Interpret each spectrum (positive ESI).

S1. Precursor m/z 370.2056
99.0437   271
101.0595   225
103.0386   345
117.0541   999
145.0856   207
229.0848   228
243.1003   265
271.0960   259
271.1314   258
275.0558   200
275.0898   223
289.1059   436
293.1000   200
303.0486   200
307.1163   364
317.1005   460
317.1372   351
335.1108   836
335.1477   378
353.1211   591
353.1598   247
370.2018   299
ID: Small ions: 145.0856 C7H13O3+, 117.0541 C5H9O3+, 103.0386 C4H7O3+, 101.0595 C5H9O2+, 99.0437 C5H7O2+. No confident formula. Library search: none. Elutes at 228 s.

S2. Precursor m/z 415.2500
87.0441   41 C4H7O2+
89.0594   999 C4H9O2+ (*CCOCCO)
97.0642   19
98.0599   27
99.0438   22
109.0645   33
121.0282   23
123.0437   28
133.0854   594 C6H13O3+ (*CCOCCOCCO)
137.0590   30
149.0585   22
158.9551   21
159.0789   25
163.0746   26
165.0541   25
176.8389   19
177.1115   128 C8H17O4+ (*CCOCCOCCOCCO)
221.0792   29
334.1342   31
362.1290   25
380.1396   85
398.1539   35
ID: [M+H]+ of C18H38O10, probably Nonaethylene glycol, OCCOCCOCCOCCOCCOCCOCCOCCOCCO. Class: Organooxygen compounds. Confidence 0.90. Elutes at 221 s.
Ranked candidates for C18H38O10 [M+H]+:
90% Nonaethylene glycol, OCCOCCOCCOCCOCCOCCOCCOCCOCCO
10% not listed

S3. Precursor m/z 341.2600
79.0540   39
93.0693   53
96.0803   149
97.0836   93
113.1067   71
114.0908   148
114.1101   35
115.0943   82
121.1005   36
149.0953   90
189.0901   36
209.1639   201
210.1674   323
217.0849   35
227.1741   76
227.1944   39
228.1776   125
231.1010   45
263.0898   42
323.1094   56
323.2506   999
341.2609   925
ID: Mass differences fit H2O to 323.2506. Small ions: 114.0908 C6H12NO+, 113.1067 C6H13N2+, 96.0803 C6H10N+, 93.0693 C7H9+. No confident formula. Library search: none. Elutes at 223 s.

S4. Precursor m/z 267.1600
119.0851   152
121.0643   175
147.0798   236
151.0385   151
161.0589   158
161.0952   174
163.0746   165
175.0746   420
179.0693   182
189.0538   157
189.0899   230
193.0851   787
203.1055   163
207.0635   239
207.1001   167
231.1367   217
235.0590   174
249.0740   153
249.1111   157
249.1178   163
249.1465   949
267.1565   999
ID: Small ions: 121.0643 C8H9O+, 119.0851 C9H11+. No confident formula. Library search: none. Elutes at 234 s.

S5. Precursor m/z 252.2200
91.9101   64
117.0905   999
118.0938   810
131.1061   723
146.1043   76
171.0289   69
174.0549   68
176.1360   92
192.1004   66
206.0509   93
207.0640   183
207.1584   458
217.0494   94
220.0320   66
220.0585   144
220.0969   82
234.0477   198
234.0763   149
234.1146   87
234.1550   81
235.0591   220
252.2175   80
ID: No confident formula. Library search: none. Elutes at 271 s.

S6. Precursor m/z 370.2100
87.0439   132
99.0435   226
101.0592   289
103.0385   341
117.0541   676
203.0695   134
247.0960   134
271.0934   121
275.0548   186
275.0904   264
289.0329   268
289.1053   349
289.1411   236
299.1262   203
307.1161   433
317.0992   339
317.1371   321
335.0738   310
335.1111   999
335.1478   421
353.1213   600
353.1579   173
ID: Small ions: 117.0541 C5H9O3+, 103.0385 C4H7O3+, 101.0592 C5H9O2+, 99.0435 C5H7O2+, 87.0439 C4H7O2+. No confident formula. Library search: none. Elutes at 222 s.

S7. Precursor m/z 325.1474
87.0437   29
95.0487   24
99.0435   25
103.0385   273 C4H7O3+
103.0750   68 C5H11O2+
109.0642   21
117.0541   999 C5H9O3+
161.0803   54 C7H13O4+
161.0954   21
173.0959   22
177.0902   22
191.0701   24
201.0895   34
219.0649   29
219.1019   27
229.0853   24
247.0592   23
261.1109   30
289.1065   33
307.0435   22
307.0786   24
307.1167   35
ID: C13H25O9+; most likely C13H24O9 as [M+H]+. No structure assigned. Confidence 0.75. Elutes at 231 s.
Ranked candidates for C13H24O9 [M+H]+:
27% COC(=O)COCCOCCOCCOCCOCC(=O)O
73% not listed

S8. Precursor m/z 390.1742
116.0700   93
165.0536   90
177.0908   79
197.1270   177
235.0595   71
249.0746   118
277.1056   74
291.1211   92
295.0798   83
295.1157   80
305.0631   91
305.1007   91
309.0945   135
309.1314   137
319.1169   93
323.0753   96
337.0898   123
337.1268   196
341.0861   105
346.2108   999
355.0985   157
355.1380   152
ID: Best ion formula, uncertain: C17H28NO9+. This ion alone may not settle the call. Some main peaks are unassigned, so the spectrum may be mixed. Elutes at 226 s.

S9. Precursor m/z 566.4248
93.0695   19 C7H9+
96.0802   141 C6H10N+
105.9788   14
113.1066   56 C6H13N2+
114.0908   458 C6H12NO+
123.0795   19 C8H11O+
137.0595   19 C8H9O2+
167.0701   21 C9H11O3+
209.1639   339 C12H21N2O+
226.1904   112 C12H24N3O+
227.1751   33 C12H23N2O2+
228.1584   122 C12H22NO3+
257.0426   17
322.2473   262 C18H32N3O2+
339.2752   31
340.2580   22 C18H34N3O3+
389.0952   17
435.3321   176 C24H43N4O3+
453.3391   34
548.4147   431 C30H54N5O4+ (H2O lost)
566.4248   999 C30H56N5O5+ precursor
ID: Tentatively O=C1CCCCCNC(=O)CCCCCNC(=O)CCCCCNC(=O)CCCCCNC(=O)CCCCCN1 (C30H55N5O5, [M+H]+). Confidence 0.58. Elutes at 290 s.
Ranked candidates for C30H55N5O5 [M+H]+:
58% O=C1CCCCCNC(=O)CCCCCNC(=O)CCCCCNC(=O)CCCCCNC(=O)CCCCCN1
42% not listed

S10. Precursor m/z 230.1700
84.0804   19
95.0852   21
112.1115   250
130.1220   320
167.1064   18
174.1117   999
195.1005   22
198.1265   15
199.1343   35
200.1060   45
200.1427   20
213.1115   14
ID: Small ions: 112.1115 C7H14N+. No confident formula. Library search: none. Elutes at 287 s.

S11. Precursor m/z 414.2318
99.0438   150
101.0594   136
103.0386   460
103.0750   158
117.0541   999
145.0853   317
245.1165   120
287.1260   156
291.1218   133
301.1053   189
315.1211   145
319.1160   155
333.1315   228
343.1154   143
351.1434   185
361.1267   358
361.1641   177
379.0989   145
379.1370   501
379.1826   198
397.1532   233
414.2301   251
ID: Tentatively COC(=O)CCOCCOCCOCCOCCOCCOCC(=O)OC or a related isomer (C17H32O10, [M+NH4]+). Some main peaks are unassigned, so the spectrum may be mixed. Elutes at 250 s.

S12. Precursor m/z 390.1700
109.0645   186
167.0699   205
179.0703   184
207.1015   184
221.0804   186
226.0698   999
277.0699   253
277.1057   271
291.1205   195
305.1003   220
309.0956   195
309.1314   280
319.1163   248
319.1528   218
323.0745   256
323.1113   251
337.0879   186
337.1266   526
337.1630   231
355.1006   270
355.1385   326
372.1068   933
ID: Small ions: 167.0699 C9H11O3+, 109.0645 C7H9O+. No confident formula. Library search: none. Elutes at 249 s.

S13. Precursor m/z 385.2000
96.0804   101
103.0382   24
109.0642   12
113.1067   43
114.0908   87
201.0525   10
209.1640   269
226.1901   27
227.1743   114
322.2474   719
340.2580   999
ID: Small ions: 114.0908 C6H12NO+, 96.0804 C6H10N+. No confident formula. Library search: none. Elutes at 221 s.

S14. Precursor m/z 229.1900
97.0644   88 C6H9O+
100.1116   768 C6H14N+
109.0643   114 C7H9O+
123.0798   120 C8H11O+
127.0748   70 C7H11O2+
137.0594   104
141.0906   76 C8H13O2+ (C4H12N2 lost)
151.0748   129
155.0698   79
156.1377   481 C9H18NO+ (C3H7NO lost)
165.0903   87
169.0492   95
169.0853   359
173.1641   999 C9H21N2O+ (C3H4O lost)
179.0692   77
183.1017   122
193.0860   71
194.1242   91
197.0798   94
211.0962   78
211.1509   137
229.1901   394 C12H25N2O2+ precursor
ID: Tentatively N-[6-(propanoylamino)hexyl]propanamide, CCC(=O)NCCCCCCNC(=O)CC (C12H24N2O2, [M+H]+). Class: Carboxylic acids and derivatives. This scan alone may not settle the call. Confidence 0.69. Elutes at 254 s.
Ranked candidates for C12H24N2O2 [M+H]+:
69% N-[6-(propanoylamino)hexyl]propanamide, CCC(=O)NCCCCCCNC(=O)CC
31% not listed

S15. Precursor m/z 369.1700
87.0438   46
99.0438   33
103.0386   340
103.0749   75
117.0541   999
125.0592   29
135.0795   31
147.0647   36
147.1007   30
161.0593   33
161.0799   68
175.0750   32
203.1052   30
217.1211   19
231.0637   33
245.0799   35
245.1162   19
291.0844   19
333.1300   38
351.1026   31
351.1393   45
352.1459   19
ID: Small ions: 117.0541 C5H9O3+, 103.0749 C5H11O2+, 103.0386 C4H7O3+. Candidate ion formulas, none certain: C19H29O5S+ 0.28. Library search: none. Elutes at 250 s.

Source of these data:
Source given for the study: environmental samples
MS platform: Q Exactive
Sample metadata: material: soil dissolved organic matter; method: C18 reverse phase, positive mode, Q Exactive; extract: solid phase extraction (PPL), methanol
Data set: Soil DOM
Keywords: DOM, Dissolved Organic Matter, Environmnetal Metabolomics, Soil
